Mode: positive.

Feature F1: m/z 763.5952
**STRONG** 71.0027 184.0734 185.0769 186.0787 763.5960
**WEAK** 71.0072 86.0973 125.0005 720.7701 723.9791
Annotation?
Tentative composition C41H84N2O8P+. Estimated probability 0.68. RT = 1204 s.
Peaks: m/z 86.0973 C5H12N+ | m/z 763.5960 C41H84N2O8P+ precursor

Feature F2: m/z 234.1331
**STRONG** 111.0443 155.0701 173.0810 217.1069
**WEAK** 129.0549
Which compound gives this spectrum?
The ion is C10H20NO5+. RT = 1205 s

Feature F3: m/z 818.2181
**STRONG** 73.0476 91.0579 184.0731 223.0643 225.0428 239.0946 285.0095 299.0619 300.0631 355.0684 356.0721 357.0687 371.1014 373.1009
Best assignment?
No formula scored well. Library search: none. RT = 1206 s

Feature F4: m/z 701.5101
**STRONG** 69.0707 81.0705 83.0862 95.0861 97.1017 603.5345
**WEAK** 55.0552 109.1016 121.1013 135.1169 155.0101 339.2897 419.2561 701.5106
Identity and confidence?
The ion is C39H74O8P+. RT = 1207 s

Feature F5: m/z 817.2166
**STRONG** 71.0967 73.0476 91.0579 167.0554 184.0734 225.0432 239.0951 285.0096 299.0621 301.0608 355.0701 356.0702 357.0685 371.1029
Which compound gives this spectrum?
Likely siloxane background ion. Estimated probability 0.95. RT = 1207 s

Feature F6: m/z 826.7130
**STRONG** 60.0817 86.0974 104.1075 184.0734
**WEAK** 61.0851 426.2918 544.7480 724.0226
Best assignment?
Small ions: 104.1075 C5H14NO+, 86.0974 C5H12N+, 60.0817 C3H10N+. No formula scored well. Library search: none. RT = 1213 s

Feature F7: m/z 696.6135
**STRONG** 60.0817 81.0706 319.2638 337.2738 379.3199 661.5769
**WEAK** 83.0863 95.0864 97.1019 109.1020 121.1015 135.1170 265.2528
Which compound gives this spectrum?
Tentative composition C42H82NO6+. Estimated probability 0.80. RT = 1215 s.
Peaks: m/z 81.0706 C6H9+ | m/z 83.0863 C6H11+ | m/z 95.0864 C7H11+ | m/z 97.1019 C7H13+ | m/z 109.1020 C8H13+ | m/z 121.1015 C9H13+ | m/z 135.1170 C10H15+ | m/z 265.2528 C18H33O+ | m/z 319.2638 C21H35O2+ | m/z 337.2738 C21H37O3+ | m/z 661.5769 C42H77O5+ (loss of H2O + NH3)

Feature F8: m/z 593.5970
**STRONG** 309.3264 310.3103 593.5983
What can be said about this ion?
The ion is C38H77N2O2+. RT = 1215 s

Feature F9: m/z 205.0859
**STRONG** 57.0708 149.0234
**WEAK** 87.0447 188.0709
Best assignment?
Likely Monobutyl phthalate, CCCCOC(=O)c1ccccc1C(=O)O or a close isomer (C12H14O4, [M+H-H2O]+). Estimated probability 0.82. RT = 1217 s.
Possible structures for C12H14O4 [M+H-H2O]+ (probability): 33% Monobutyl phthalate, CCCCOC(=O)c1ccccc1C(=O)O | 67% not listed
Peaks: m/z 57.0708 C4H9+ | m/z 87.0447 C4H7O2+ | m/z 149.0234 C8H5O3+ (loss of C4H8)

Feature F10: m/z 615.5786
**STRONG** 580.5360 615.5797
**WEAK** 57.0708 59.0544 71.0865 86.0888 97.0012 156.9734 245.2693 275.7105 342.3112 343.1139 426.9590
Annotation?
The ion is C38H76N2NaO2+. This ion alone may not settle the call. RT = 1217 s

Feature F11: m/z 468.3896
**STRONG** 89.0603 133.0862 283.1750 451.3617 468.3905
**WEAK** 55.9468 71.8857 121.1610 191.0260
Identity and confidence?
The ion is C24H54NO7+. Likely class: Organooxygen compounds. Estimated probability 1.00. RT = 1217 s

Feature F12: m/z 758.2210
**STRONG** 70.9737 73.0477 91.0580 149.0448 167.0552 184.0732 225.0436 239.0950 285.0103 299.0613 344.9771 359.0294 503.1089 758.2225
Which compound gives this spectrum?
Likely siloxane background ion. Estimated probability 0.95. RT = 1218 s

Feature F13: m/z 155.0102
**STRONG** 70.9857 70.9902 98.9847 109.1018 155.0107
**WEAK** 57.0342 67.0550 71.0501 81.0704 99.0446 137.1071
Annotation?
Likely formula C3H7O5P ([M+H]+, ion C3H8O5P+). Estimated probability 0.78. RT = 1218 s.
Peaks: m/z 57.0342 C3H5O+ (loss of H3PO4) | m/z 98.9847 H4O4P+ (loss of C3H4O) | m/z 155.0107 C3H8O5P+ precursor

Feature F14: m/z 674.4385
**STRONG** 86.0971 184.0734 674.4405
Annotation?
Tentative composition C35H65NO9P+. Likely class: Glycerophospholipids. Estimated probability 0.90. RT = 1222 s.
Peaks: m/z 86.0971 C5H12N+ | m/z 674.4405 C35H65NO9P+ precursor

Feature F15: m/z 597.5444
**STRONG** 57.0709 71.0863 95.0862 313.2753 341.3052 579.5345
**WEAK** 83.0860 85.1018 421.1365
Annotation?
The ion is C37H73O5+. Likely class: Glycerolipids. Estimated probability 1.00. RT = 1222 s.
Peaks: m/z 57.0709 C4H9+ | m/z 71.0863 C5H11+ | m/z 83.0860 C6H11+ | m/z 85.1018 C6H13+ | m/z 95.0862 C7H11+ | m/z 313.2753 C19H37O3+ | m/z 341.3052 C21H41O3+

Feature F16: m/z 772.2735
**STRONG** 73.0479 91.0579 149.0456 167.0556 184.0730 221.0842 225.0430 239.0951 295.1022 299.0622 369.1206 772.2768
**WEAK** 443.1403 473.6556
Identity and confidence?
Likely siloxane background ion. Estimated probability 0.95. RT = 1222 s

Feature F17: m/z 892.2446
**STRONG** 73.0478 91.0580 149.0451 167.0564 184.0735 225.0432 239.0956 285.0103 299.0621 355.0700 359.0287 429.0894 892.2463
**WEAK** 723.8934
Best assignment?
Likely siloxane background ion. Estimated probability 0.95. RT = 1223 s

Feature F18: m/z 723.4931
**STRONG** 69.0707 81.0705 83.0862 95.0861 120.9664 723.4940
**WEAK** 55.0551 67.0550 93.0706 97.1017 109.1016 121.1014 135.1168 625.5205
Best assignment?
Tentative composition C39H73NaO8P+. Likely class: Glycerophospholipids. Estimated probability 0.81. RT = 1223 s.
Peaks: m/z 55.0551 C4H7+ | m/z 67.0550 C5H7+ | m/z 69.0707 C5H9+ | m/z 81.0705 C6H9+ | m/z 83.0862 C6H11+ | m/z 93.0706 C7H9+ | m/z 95.0861 C7H11+ | m/z 97.1017 C7H13+ | m/z 109.1016 C8H13+ | m/z 121.1014 C9H13+ | m/z 135.1168 C10H15+ | m/z 625.5205 C39H70NaO4+ (loss of H3PO4) | m/z 723.4940 C39H73NaO8P+ precursor

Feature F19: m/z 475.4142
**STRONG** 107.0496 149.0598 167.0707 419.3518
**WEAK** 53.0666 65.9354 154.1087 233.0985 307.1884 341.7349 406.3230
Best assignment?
[M+H]+ of C31H54O3; a weak lead is octadecyl 3-(3-tert-butyl-4-hydroxyphenyl)propanoate, CCCCCCCCCCCCCCCCCCOC(=O)CCc1ccc(O)c(C(C)(C)C)c1 or something close to it. Likely class: Fatty Acyls. Estimated probability 0.52. RT = 1225 s.
Possible structures for C31H54O3 [M+H]+ (probability): 34% octadecyl 3-(3-tert-butyl-4-hydroxyphenyl)propanoate, CCCCCCCCCCCCCCCCCCOC(=O)CCc1ccc(O)c(C(C)(C)C)c1 | 6% tetradecyl 3-(3,5-ditert-butyl-4-hydroxyphenyl)propanoate, CCCCCCCCCCCCCCOC(=O)CCc1cc(C(C)(C)C)c(O)c(C(C)(C)C)c1 | 4% octadecan-2-yl 3-(3-tert-butyl-4-hydroxyphenyl)propanoate, CCCCCCCCCCCCCCCCC(C)OC(=O)CCc1ccc(O)c(C(C)(C)C)c1 | 4% octadecyl 3-(2-tert-butyl-4-hydroxyphenyl)propanoate, CCCCCCCCCCCCCCCCCCOC(=O)CCc1ccc(O)cc1C(C)(C)C | 52% not listed
Peaks: m/z 107.0496 C7H7O+ | m/z 149.0598 C9H9O2+ | m/z 167.0707 C9H11O3+

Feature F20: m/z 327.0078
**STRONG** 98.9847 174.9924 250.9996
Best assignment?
Tentative composition C9H19Cl3O4P+. Estimated probability 0.80. RT = 1226 s.
Possible structures for C9H18Cl3O4P [M+H]+ (probability): 19% Tris(2-chloropropyl) phosphate, CC(Cl)COP(=O)(OCC(C)Cl)OCC(C)Cl | 17% Tris(1-chloro-2-propyl)phosphate, CC(CCl)OP(=O)(OC(C)CCl)OC(C)CCl | 6% bis(1-chloropropan-2-yl) 2-chloropropyl phosphate, CC(Cl)COP(=O)(OC(C)CCl)OC(C)CCl | 4% 1-chloropropan-2-yl bis(2-chloropropyl) phosphate, CC(Cl)COP(=O)(OCC(C)Cl)OC(C)CCl | 4% Tris(3-chloropropyl) phosphate, O=P(OCCCCl)(OCCCCl)OCCCCl | 50% not listed

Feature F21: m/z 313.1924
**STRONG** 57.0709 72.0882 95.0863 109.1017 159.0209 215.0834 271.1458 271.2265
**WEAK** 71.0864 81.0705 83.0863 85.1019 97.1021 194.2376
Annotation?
Tentative composition C17H30O3P+. This spectrum alone may not be enough to confirm it. Estimated probability 0.67. RT = 1226 s.
Peaks: m/z 57.0709 C4H9+ | m/z 71.0864 C5H11+ | m/z 81.0705 C6H9+ | m/z 83.0863 C6H11+ | m/z 85.1019 C6H13+ | m/z 95.0863 C7H11+ | m/z 97.1021 C7H13+ | m/z 109.1017 C8H13+ | m/z 159.0209 C6H8O3P+ | m/z 215.0834 C10H16O3P+ (loss of C7H14) | m/z 271.1458 C14H24O3P+ (loss of C3H6)

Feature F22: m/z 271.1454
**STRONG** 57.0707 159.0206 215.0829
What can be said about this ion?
Likely formula C14H23O3P ([M+H]+, ion C14H24O3P+). Likely class: Benzene and substituted derivatives. Estimated probability 0.87. RT = 1226 s.
Possible structures for C14H23O3P [M+H]+ (probability): 20% (2,4-ditert-butylphenyl) dihydrogen phosphite, CC(C)(C)c1ccc(OP(O)O)c(C(C)(C)C)c1 | 80% not listed
Peaks: m/z 57.0707 C4H9+ | m/z 159.0206 C6H8O3P+

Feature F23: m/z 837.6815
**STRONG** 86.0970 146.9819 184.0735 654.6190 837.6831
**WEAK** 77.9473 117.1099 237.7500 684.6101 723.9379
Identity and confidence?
Tentative composition C47H95N2NaO6P+. Estimated probability 0.65. RT = 1229 s.
Peaks: m/z 86.0970 C5H12N+ | m/z 146.9819 C2H5NaO4P+ | m/z 837.6831 C47H95N2NaO6P+ precursor

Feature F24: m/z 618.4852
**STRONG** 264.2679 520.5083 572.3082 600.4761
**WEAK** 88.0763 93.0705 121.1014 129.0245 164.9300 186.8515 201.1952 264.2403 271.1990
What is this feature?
The ion is C34H69NO6P+. This scan alone may not settle the call. RT = 1229 s

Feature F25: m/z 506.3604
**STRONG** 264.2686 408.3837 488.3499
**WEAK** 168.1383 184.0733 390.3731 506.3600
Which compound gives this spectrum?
The ion is C26H53NO6P+. RT = 1231 s

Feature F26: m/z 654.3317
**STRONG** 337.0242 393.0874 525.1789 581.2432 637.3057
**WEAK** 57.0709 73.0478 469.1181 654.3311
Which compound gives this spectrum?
Tentatively CC(C)(C)c1ccc(OP2(=O)OCC3(CO2)COP(=O)(Oc2ccc(C(C)(C)C)cc2C(C)(C)C)OC3)c(C(C)(C)C)c1 (C33H50O8P2, [M+NH4]+). Likely class: Organic phosphoric acids and derivatives. Estimated probability 0.66. RT = 1232 s.
Possible structures for C33H50O8P2 [M+NH4]+ (probability): 66% CC(C)(C)c1ccc(OP2(=O)OCC3(CO2)COP(=O)(Oc2ccc(C(C)(C)C)cc2C(C)(C)C)OC3)c(C(C)(C)C)c1 | 34% not listed
Peaks: m/z 57.0709 C4H9+ | m/z 337.0242 C11H15O8P2+ | m/z 393.0874 C15H23O8P2+ | m/z 469.1181 C21H27O8P2+ | m/z 581.2432 C29H43O8P2+ (loss of C4H11N) | m/z 637.3057 C33H51O8P2+ (loss of NH3) | m/z 654.3311 C33H54NO8P2+ precursor

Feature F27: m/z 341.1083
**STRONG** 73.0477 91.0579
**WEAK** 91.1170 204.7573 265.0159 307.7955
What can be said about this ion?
Tentative composition C16H22ClN2O2S+. Estimated probability 0.51. RT = 1234 s.
Peaks: m/z 91.0579 C4H11S+

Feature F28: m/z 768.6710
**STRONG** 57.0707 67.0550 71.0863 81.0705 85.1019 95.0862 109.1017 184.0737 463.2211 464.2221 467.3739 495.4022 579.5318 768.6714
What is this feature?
Small ions: 109.1017 C8H13+, 95.0862 C7H11+, 85.1019 C6H13+, 81.0705 C6H9+, 71.0863 C5H11+, 67.0550 C5H7+, 57.0707 C4H9+. No formula scored well. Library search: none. RT = 1234 s

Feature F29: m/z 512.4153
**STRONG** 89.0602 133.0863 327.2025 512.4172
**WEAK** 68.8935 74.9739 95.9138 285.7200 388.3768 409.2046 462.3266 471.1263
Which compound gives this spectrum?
Tentative composition C26H58NO8+. This scan alone may not settle the call. Estimated probability 0.78. RT = 1234 s.
Possible structures for C26H54O8 [M+NH4]+ (probability): 11% Dodecylheptaglycol, CCCCCCCCCCCCOCCOCCOCCOCCOCCOCCOCCO | 3% CCCCCCCCCCC(C)OCCOCCOCCOCCOCCOCCOCCO (in silico) | 86% not listed
Peaks: m/z 89.0602 C4H9O2+ | m/z 133.0863 C6H13O3+ | m/z 327.2025 C14H31O8+ | m/z 512.4172 C26H58NO8+ precursor

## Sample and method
Acquired on: Q Exactive
Preparation in this study: Mouse whole brain chloroform lipid extract diluted 3x; reverse phase LC, Q Exactive, positive electrospray, MS/MS with inclusion list at several collision energies.
Method: reverse phase LC, Q Exactive, positive mode
Run type: standard
Material: lipid standard mix
Data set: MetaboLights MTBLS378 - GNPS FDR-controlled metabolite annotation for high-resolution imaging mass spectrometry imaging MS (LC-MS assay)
